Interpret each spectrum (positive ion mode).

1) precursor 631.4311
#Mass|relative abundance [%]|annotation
491.385|100|C32H52NaO2+
163.036|52|C7H8NaO3+
105.070|38|C8H9+
303.229|28|C18H32NaO2+
147.116|25|C11H15+
351.192|24|C21H28NaO3+
492.388|22|
95.085|17|C7H11+
277.216|15|C18H29O2+
81.070|14|C6H9+
Best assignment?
Likely formula C39H60O5 ([M+Na]+, ion C39H60NaO5+). Eluted at 10.1 min.

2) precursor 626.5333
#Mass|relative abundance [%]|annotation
313.273|100|C19H37O3+
335.257|63|C21H35O3+
261.221|47|C18H29O+
81.070|38|C6H9+
95.085|37|C7H11+
573.486|37|C37H65O4+
57.070|23|C4H9+
71.085|22|C5H11+
67.054|22|C5H7+
109.101|21|C8H13+
Best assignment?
Tentative composition C37H72NO6+. Eluted at 10.2 min.

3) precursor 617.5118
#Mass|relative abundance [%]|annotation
617.512|100|C39H69O5+ (precursor)
81.070|51|C6H9+
95.085|49|C7H11+
67.054|33|C5H7+
109.101|31|C8H13+
121.101|27|C9H13+
339.288|27|C21H39O3+
93.070|24|C7H9+
135.116|24|C10H15+
69.070|24|C5H9+
Identity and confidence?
Tentative composition C39H69O5+. Eluted at 10.2 min.

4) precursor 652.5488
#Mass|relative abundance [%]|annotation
339.288|100|C21H39O3+
335.257|58|C21H35O3+
95.085|49|C7H11+
261.221|46|C18H29O+
81.070|46|C6H9+
109.101|32|C8H13+
67.054|32|C5H7+
599.502|30|C39H67O4+
121.101|27|C9H13+
135.116|26|C10H15+
Best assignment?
Tentative composition C39H74NO6+. Eluted at 10.2 min.

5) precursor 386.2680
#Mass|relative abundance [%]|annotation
214.107|100|
386.268|86|C24H36NO3+ (precursor)
368.257|54|C24H34NO2+
170.117|45|C9H16NO2+
173.132|29|C13H17+
196.133|25|C11H18NO2+
191.179|17|C14H23+
369.260|10|
175.148|10|C13H19+
199.148|9|C15H19+
Which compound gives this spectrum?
Likely formula C24H35NO3 ([M+H]+, ion C24H36NO3+). Eluted at 10.2 min.

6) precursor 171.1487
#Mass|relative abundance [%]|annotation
171.149|100|C9H19N2O+ (precursor)
89.071|57|C3H9N2O+
72.044|31|C3H6NO+
83.085|7|C6H11+
55.054|2|
130.159|1|
90.074|1|
154.133|1|
130.050|1|
126.102|1|
Best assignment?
Likely formula C9H18N2O ([M+H]+, ion C9H19N2O+). Eluted at 10.2 min.
Ranked candidates for C9H18N2O [M+H]+: 0.28 3-Cyclohexyl-1,1-dimethylurea, CN(C)C(=O)NC1CCCCC1; 0.72 none of these

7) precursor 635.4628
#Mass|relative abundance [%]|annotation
635.461|100|C39H64NaO5+ (precursor)
495.416|20|C32H56NaO2+
95.085|16|C7H11+
81.070|15|C6H9+
616.503|11|
67.054|11|C5H7+
99.080|8|C6H11O+
339.289|8|C21H39O3+
338.277|8|
109.101|8|C8H13+
Identity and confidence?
Tentative composition C39H64NaO5+. This ion alone may not settle the call. Eluted at 10.2 min.

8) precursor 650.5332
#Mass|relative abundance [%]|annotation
337.272|100|C21H37O3+
81.070|72|C6H9+
95.085|62|C7H11+
615.496|58|C39H67O5+
67.054|48|C5H7+
353.267|44|C21H37O4+
99.080|38|C6H11O+
71.085|33|C5H11+
109.101|33|C8H13+
261.221|32|C18H29O+
Identity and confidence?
Tentative composition C39H72NO6+. Eluted at 10.2 min.

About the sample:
Acquired on: Q Exactive
Preparation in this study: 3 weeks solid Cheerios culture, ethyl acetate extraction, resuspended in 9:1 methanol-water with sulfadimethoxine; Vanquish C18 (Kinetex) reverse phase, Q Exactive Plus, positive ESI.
Run type: pooled QC
Method: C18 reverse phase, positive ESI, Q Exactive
Dataset: Chemical and Genetic Fungal Diversity
